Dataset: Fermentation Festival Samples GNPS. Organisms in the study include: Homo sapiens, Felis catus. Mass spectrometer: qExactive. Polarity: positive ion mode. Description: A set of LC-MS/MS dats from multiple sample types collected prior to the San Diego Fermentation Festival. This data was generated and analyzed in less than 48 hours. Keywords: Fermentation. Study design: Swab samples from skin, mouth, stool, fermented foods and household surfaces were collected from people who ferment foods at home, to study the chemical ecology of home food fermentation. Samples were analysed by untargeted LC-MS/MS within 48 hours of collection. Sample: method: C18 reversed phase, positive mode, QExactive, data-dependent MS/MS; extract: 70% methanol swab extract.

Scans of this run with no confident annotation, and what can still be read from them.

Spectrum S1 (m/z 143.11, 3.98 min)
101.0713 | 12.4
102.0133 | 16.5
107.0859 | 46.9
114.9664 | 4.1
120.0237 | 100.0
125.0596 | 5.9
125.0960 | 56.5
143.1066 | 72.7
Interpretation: Unknown.

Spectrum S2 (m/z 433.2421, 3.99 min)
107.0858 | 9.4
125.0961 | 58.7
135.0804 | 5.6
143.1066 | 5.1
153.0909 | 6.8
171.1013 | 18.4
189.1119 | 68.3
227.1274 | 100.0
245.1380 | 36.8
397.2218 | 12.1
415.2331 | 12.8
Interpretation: Reads as magnesium adduct ion (MgC18H39N3O5S+). (p = 0.54)

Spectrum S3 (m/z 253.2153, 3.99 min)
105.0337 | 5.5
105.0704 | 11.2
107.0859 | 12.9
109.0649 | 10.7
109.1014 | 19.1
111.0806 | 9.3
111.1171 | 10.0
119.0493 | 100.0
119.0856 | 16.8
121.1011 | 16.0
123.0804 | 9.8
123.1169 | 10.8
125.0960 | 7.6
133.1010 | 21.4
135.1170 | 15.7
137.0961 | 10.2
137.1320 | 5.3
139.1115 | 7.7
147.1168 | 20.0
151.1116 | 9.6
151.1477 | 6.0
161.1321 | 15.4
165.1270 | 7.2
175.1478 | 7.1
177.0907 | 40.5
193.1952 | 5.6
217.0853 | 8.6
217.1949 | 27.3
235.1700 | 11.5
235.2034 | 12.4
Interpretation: Fragments with one fitting formula: 151.1477 C11H19+, 151.1116 C10H15O+, 137.1320 C10H17+, 137.0961 C9H13O+, 135.1170 C10H15+, 125.0960 C8H13O+, 123.1169 C9H15+, 123.0804 C8H11O+, 121.1011 C9H13+, 111.1171 C8H15+, 111.0806 C7H11O+, 109.1014 C8H13+, 109.0649 C7H9O+, 107.0859 C8H11+.

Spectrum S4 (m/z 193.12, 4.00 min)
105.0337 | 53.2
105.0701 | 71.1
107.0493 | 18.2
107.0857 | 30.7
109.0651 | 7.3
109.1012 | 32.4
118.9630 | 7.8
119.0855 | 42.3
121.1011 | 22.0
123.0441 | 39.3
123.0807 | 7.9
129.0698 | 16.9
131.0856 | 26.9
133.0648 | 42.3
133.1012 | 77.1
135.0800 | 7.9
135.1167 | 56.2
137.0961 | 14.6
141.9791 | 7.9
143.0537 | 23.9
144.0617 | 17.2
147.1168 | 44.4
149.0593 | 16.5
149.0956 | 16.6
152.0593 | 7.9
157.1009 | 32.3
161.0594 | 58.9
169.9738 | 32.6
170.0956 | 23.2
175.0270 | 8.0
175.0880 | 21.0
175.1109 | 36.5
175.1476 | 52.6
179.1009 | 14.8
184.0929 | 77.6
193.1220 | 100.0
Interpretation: Fragments with one fitting formula: 137.0961 C9H13O+, 123.0807 C8H11O+, 121.1011 C9H13+, 119.0855 C9H11+, 109.1012 C8H13+.

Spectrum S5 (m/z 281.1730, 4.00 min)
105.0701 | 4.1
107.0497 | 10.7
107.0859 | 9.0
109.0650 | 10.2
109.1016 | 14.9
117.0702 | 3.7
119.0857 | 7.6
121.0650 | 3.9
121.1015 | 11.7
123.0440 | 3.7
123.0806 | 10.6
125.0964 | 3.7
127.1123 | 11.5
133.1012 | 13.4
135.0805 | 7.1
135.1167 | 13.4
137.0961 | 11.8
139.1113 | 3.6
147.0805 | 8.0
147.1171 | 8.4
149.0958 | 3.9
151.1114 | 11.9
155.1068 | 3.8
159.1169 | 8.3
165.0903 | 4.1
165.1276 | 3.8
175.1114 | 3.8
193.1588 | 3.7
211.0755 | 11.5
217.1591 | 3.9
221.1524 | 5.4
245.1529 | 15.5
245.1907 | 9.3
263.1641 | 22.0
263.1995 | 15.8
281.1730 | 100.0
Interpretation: Fragments with one fitting formula: 165.1276 C11H17O+, 159.1169 C12H15+, 155.1068 C9H15O2+, 147.1171 C11H15+, 137.0961 C9H13O+, 135.1167 C10H15+, 135.0805 C9H11O+, 133.1012 C10H13+, 127.1123 C8H15O+, 125.0964 C8H13O+, 123.0806 C8H11O+, 123.0440 C7H7O2+, 121.0650 C8H9O+, 119.0857 C9H11+, 109.1016 C8H13+, 109.0650 C7H9O+, 105.0701 C8H9+.

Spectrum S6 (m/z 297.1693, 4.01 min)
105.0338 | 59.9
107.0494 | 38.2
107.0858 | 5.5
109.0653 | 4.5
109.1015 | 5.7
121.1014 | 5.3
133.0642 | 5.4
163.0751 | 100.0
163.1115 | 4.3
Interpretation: Fragments with one fitting formula: 121.1014 C9H13+, 109.1015 C8H13+, 107.0858 C8H11+, 107.0494 C7H7O+.

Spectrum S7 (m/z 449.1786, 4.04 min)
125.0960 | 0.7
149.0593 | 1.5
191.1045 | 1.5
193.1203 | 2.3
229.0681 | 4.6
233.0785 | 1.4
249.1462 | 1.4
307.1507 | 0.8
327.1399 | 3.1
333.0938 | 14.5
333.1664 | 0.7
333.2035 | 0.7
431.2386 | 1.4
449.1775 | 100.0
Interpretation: Unassigned.

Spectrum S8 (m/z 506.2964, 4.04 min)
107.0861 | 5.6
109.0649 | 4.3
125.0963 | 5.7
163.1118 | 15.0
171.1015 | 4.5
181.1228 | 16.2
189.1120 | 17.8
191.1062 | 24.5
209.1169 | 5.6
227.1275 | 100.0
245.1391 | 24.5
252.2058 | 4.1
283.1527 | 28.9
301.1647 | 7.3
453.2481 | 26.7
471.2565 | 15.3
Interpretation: Fragments with one fitting formula: 163.1118 C11H15O+, 125.0963 C8H13O+, 107.0861 C8H11+.
